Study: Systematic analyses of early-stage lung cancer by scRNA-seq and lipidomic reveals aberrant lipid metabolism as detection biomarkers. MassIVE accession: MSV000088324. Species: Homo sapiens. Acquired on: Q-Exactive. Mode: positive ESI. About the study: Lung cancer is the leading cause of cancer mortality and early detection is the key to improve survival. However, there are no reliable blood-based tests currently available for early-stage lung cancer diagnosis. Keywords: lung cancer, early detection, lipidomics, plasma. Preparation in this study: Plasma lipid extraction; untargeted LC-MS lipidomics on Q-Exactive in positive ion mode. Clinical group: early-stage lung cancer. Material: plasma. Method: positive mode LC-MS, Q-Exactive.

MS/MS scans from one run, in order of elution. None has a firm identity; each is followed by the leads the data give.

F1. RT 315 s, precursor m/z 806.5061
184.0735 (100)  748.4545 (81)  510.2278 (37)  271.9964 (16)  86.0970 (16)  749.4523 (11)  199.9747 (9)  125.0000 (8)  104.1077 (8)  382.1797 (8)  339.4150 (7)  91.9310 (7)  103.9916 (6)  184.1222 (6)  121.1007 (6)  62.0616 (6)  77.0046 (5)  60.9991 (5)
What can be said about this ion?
By mass alone: 104.1077 C5H14NO+, 86.0970 C5H12N+, 62.0616 C2H8NO+.

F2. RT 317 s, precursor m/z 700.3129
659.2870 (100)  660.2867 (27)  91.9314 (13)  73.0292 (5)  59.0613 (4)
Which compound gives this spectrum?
Unassigned.

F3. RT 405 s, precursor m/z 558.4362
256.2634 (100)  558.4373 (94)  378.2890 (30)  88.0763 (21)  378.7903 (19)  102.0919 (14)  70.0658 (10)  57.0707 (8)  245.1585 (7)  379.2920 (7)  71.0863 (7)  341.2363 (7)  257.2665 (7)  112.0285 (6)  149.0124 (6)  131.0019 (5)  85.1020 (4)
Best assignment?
Composition C31H60NO7+; not identified further. Class: Glycerolipids. A better scan would help confirm this. Confidence 0.98.

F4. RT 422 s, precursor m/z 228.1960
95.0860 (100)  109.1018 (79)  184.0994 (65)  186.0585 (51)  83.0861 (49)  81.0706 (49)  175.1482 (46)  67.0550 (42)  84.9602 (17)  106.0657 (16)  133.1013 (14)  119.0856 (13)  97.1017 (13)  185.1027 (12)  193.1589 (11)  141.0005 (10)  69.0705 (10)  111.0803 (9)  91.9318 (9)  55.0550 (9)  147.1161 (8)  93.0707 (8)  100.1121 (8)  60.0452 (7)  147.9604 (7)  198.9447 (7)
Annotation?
Neutral losses: H2O + NH3 to 193.1589. Fragment formulas: 109.1018 C8H13+, 95.0860 C7H11+, 83.0861 C6H11+, 81.0706 C6H9+. [M+H]+ of C13H25NO2; a weak lead is 13-aminotridec-8-enoic acid, NCCCCC=CCCCCCCC(=O)O or something close to it. Confidence 0.58.
Chance of each structure for C13H25NO2 [M+H]+: 13-aminotridec-8-enoic acid, NCCCCC=CCCCCCCC(=O)O (0.58); 12-oxotridecanamide, CC(=O)CCCCCCCCCCC(N)=O (0.03); not listed (0.39)

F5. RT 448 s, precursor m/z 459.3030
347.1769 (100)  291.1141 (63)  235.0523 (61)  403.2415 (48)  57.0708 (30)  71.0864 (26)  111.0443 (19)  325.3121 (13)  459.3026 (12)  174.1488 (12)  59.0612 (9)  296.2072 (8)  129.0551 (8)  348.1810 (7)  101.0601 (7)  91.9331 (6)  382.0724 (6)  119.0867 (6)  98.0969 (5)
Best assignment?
Neutral losses: C4H8 to 403.2415. Main product ions: 403.2415 C24H36O3P+, 347.1769 C20H28O3P+, 291.1141 C16H20O3P+, 235.0523 C12H12O3P+, 71.0864 C5H11+, 57.0708 C4H9+. Tentative composition C28H44O3P+. Confidence 0.53.
Chance of each structure for C28H43O3P [M+H]+: bis(2,4-ditert-butylphenyl) hydrogen phosphite, CC(C)(C)c1ccc(OP(O)Oc2ccc(C(C)(C)C)cc2C(C)(C)C)c(C(C)(C)C)c1 (0.33); not listed (0.67)

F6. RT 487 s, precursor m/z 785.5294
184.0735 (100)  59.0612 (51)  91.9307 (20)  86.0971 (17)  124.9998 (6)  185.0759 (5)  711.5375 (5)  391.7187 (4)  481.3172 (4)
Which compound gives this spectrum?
By mass alone: 86.0971 C5H12N+, 59.0612 C2H7N2+.

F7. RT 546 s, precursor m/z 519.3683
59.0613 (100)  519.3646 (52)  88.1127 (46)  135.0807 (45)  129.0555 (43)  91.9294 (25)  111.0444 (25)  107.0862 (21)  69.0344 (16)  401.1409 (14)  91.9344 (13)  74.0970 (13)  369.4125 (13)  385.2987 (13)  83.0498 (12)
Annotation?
By mass alone: 107.0862 C8H11+, 88.1127 C5H14N+, 59.0613 C2H7N2+.

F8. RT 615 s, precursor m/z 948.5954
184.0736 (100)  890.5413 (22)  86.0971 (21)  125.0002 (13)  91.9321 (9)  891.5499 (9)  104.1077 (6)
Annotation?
By mass alone: 104.1077 C5H14NO+, 86.0971 C5H12N+.

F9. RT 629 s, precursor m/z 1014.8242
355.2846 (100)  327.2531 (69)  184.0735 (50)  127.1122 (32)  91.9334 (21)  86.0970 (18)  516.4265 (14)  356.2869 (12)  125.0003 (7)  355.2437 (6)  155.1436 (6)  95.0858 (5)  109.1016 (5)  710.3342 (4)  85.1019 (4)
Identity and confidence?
By mass alone: 95.0858 C7H11+, 86.0970 C5H12N+.

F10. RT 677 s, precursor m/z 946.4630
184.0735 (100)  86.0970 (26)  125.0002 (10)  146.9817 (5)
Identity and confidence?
Main product ions: 184.0735 C5H15NO4P+, 146.9817 C5H8Br+, 125.0002 C2H6O4P+, 86.0970 C5H12N+. [M+H]+ of C44H86Br2NO8P; a weak lead is CCCCCCCCCCCCCCCCCC(=O)OCC(COP(=O)([O-])OCC[N+](C)(C)C)OC(=O)CCCCCCCC(Br)C(Br)CCCCCCCC or something close to it. Confidence 0.67.
Chance of each structure for C44H86Br2NO8P [M+H]+: CCCCCCCCCCCCCCCCCC(=O)OCC(COP(=O)([O-])OCC[N+](C)(C)C)OC(=O)CCCCCCCC(Br)C(Br)CCCCCCCC (0.67); not listed (0.33)

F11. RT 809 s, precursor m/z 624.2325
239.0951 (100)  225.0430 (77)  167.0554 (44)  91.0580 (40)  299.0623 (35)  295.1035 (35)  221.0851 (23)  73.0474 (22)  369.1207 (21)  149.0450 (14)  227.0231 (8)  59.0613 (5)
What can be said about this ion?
Reads as siloxane background ion. Confidence 0.95.

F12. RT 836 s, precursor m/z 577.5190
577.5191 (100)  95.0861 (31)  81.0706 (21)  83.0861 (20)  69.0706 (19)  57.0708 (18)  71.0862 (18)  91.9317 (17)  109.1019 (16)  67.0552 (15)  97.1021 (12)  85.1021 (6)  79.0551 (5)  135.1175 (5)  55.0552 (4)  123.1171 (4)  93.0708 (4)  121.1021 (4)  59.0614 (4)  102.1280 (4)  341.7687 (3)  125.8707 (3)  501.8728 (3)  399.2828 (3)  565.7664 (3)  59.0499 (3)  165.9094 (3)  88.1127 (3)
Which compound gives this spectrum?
Peaks explained: 95.0861 C7H11+, 83.0861 C6H11+, 81.0706 C6H9+, 71.0862 C5H11+, 69.0706 C5H9+, 57.0708 C4H9+. Tentative composition C37H69O4+. Class: Glycerolipids. Confidence 0.60.

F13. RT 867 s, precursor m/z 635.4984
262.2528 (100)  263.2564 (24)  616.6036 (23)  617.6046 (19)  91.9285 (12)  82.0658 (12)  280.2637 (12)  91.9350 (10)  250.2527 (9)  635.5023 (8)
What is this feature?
Tentative composition C37H72KO5+. This ion alone may not settle the call. Much of the strong signal is not assigned to this ion.

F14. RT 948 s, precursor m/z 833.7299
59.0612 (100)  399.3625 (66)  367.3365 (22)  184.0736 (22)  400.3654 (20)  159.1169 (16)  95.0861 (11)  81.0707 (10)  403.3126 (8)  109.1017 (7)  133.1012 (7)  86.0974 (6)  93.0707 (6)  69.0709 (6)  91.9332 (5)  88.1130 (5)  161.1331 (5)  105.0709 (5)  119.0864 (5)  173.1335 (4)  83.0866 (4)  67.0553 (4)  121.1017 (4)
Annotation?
By mass alone: 95.0861 C7H11+, 81.0707 C6H9+, 59.0612 C2H7N2+.

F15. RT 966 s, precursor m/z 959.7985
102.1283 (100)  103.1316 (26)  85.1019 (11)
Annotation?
Tentative composition C61H108NaO6+. This ion alone may not settle the call. Much of the strong signal is not assigned to this ion.

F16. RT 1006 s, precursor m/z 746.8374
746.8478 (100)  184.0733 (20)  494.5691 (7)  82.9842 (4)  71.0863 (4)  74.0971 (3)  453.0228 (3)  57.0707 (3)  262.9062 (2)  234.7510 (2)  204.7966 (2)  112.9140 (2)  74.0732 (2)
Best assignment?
By mass alone: 74.0971 C4H12N+, 71.0863 C5H11+, 57.0707 C4H9+.

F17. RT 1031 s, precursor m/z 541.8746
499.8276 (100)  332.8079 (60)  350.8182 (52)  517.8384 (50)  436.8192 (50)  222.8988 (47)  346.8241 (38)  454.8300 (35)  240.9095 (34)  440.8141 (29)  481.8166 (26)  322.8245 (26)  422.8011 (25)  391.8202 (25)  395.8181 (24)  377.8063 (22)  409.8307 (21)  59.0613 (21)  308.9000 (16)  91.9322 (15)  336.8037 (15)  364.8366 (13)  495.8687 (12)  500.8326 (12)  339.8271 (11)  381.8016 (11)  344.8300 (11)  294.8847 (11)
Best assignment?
Reads as inorganic or metal-containing ion. Confidence 0.80.

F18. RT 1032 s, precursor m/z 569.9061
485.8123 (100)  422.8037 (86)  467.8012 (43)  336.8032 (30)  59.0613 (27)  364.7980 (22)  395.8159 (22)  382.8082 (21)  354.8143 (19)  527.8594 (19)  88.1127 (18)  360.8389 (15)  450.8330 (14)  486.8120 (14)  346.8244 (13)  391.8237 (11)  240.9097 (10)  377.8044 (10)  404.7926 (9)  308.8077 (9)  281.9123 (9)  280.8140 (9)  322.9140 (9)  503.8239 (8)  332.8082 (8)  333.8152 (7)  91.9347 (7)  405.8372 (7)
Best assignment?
Reads as inorganic or metal-containing ion. Confidence 0.80.

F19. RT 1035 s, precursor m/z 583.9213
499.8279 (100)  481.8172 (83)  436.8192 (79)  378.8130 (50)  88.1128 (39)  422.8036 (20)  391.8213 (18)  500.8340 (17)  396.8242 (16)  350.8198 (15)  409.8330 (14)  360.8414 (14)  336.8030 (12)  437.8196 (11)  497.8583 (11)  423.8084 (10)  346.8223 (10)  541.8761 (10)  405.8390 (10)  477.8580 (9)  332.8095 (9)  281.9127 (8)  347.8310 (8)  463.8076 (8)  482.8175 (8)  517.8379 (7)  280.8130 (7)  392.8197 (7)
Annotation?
Neutral losses: C3H6 to 541.8761. By mass alone: 88.1128 C5H14N+.
